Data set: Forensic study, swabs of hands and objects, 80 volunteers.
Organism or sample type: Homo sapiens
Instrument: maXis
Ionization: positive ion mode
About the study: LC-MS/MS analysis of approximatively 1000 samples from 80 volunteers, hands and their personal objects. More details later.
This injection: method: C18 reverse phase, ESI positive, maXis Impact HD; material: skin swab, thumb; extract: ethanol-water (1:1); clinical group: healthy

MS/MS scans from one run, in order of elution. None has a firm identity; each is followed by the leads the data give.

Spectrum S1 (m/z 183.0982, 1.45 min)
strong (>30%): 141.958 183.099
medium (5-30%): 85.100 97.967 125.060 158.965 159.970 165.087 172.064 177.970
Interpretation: Tentative composition C6H11N6O+. This spectrum alone may not be enough to confirm it.

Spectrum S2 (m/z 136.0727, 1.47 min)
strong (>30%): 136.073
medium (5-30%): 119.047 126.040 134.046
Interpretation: Ion C6H11NNaO+, likely [M+Na]+ of C6H11NO; structure open.

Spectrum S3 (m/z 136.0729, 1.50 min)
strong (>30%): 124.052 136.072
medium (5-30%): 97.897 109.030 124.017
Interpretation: Tentative composition C6H11NNaO+. A better scan would help confirm this.

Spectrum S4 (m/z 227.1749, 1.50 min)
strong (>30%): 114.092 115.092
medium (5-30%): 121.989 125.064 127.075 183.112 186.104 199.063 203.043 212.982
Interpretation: Tentative composition C12H23N2O2+. Some main peaks are unassigned, so the spectrum may be mixed.

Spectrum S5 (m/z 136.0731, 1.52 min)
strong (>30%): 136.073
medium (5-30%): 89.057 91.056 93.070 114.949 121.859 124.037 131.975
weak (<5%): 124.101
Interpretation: Tentative composition C6H11NNaO+. A better scan would help confirm this.

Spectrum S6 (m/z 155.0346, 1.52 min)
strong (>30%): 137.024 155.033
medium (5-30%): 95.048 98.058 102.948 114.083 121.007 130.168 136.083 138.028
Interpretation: Composition C7H7O4+; not identified further. A better scan would help confirm this.

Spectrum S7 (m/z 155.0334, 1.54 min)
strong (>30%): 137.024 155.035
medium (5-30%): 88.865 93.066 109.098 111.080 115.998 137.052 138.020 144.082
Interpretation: Ion C7H7O4+, likely [M+H]+ of C7H6O4; structure open.

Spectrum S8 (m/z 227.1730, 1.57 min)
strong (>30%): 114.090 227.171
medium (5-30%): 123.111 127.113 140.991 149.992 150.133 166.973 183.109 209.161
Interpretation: Tentative composition C12H23N2O2+. A better scan would help confirm this.

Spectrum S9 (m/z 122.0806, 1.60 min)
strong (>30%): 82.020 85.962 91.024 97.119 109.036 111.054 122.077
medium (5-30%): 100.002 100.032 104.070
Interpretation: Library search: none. No confident formula. Neutral losses: H2O to 104.070. Fragments with one fitting formula: 104.070 C4H10NO2+.

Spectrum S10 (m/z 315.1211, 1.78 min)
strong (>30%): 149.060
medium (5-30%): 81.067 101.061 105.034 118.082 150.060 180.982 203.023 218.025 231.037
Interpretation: Tentative composition C18H19O5+. Some main peaks are unassigned, so the spectrum may be mixed.

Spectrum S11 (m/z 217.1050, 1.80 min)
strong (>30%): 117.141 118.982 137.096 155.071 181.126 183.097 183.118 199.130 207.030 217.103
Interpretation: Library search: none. No confident formula. Neutral losses: H2S to 183.118.

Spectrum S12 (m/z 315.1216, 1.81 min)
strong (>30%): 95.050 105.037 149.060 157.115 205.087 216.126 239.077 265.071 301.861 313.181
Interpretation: Tentative composition C18H19O5+. Some main peaks are unassigned, so the spectrum may be mixed.

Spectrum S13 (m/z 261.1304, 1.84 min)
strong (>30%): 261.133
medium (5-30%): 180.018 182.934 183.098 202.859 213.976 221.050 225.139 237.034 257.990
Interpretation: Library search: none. No confident formula.

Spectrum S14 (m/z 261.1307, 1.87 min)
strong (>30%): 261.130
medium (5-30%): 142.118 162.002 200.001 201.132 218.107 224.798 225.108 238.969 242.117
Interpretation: Tentative composition C10H22NaO6+. Another ion of the same compound would help confirm this. Some main peaks are unassigned, so the spectrum may be mixed.

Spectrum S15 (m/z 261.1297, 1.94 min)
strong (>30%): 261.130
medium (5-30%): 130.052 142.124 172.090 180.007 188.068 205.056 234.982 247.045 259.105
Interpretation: Tentative composition C10H22NaO6+. Another ion of the same compound would help confirm this.

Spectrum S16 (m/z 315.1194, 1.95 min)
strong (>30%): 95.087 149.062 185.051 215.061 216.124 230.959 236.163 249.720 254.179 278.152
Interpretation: Tentative composition C18H19O5+. A better scan would help confirm this. Some main peaks are unassigned, so the spectrum may be mixed.

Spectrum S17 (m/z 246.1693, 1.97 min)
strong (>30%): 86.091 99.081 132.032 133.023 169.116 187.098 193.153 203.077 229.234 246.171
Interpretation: Tentative composition C12H24NO4+. A better scan would help confirm this. Some main peaks are unassigned, so the spectrum may be mixed.

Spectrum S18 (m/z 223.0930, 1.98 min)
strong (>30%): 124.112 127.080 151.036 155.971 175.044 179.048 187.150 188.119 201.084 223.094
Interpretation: Tentative composition C10H16NaO4+. Another ion of the same compound would help confirm this. Some main peaks are unassigned, so the spectrum may be mixed.

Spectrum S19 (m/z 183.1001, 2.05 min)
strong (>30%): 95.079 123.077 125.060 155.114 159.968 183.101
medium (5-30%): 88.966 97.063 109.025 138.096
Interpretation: Tentative composition C10H15O3+. A better scan would help confirm this. Some main peaks are unassigned, so the spectrum may be mixed.

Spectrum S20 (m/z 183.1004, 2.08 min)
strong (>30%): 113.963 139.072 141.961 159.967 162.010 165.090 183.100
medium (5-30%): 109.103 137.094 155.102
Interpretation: Tentative composition C10H15O3+. Some main peaks are unassigned, so the spectrum may be mixed.

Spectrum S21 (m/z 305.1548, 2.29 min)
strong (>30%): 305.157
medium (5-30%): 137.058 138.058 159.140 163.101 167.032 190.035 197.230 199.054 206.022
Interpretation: Composition C12H26NaO7+; not identified further. Another ion of the same compound would help confirm this.

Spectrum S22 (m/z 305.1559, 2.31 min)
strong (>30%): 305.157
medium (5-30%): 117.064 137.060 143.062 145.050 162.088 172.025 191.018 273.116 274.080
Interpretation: Tentative composition C12H26NaO7+. Another ion of the same compound would help confirm this.

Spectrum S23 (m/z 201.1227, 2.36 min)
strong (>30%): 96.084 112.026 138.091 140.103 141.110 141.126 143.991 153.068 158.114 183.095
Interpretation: Composition C9H17N2O3+; not identified further. A better scan would help confirm this. Some main peaks are unassigned, so the spectrum may be mixed.

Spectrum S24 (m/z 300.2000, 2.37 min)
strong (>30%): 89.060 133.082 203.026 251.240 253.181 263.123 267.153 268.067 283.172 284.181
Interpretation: Tentative composition C12H30NO7+. A better scan would help confirm this. Some main peaks are unassigned, so the spectrum may be mixed.

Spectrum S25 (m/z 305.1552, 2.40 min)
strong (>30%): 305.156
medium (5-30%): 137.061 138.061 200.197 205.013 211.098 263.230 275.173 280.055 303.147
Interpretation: Composition C12H26NaO7+; not identified further. Another ion of the same compound would help confirm this.

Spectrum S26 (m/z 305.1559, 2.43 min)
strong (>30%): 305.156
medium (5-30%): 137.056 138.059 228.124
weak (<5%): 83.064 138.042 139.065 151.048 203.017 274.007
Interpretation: Tentative composition C12H26NaO7+. Another ion of the same compound would help confirm this.

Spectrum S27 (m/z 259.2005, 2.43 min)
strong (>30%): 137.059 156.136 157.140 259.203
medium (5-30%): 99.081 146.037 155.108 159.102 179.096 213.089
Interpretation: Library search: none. No confident formula. Fragments with one fitting formula: 99.081 C6H11O+.

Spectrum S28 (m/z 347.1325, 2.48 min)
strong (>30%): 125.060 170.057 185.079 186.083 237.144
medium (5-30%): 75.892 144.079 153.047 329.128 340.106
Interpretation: Ion C15H23O9+, likely [M+H]+ of C15H22O9; structure open. Some main peaks are unassigned, so the spectrum may be mixed.

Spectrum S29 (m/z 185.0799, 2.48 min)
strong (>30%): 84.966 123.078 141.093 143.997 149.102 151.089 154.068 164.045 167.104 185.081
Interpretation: Tentative composition C9H13O4+. A better scan would help confirm this. Some main peaks are unassigned, so the spectrum may be mixed.

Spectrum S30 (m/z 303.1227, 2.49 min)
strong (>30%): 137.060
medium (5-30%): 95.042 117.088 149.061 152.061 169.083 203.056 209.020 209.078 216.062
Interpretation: Tentative composition C17H19O5+. Some main peaks are unassigned, so the spectrum may be mixed.

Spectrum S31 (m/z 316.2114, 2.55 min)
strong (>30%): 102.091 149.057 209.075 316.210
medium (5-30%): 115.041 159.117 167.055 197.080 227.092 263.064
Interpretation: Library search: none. No confident formula. Fragments with one fitting formula: 159.117 C12H15+.

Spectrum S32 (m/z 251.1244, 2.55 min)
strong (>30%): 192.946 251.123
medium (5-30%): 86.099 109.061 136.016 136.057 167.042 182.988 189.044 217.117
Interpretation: Tentative composition C12H20NaO4+. A better scan would help confirm this. Some main peaks are unassigned, so the spectrum may be mixed.

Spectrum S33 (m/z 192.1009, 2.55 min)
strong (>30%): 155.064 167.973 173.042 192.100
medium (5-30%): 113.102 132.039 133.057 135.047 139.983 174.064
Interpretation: Tentative composition C11H14NO2+. A better scan would help confirm this. Some main peaks are unassigned, so the spectrum may be mixed.

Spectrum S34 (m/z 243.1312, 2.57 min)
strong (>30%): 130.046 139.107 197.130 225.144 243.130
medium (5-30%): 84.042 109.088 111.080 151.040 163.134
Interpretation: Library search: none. No confident formula.
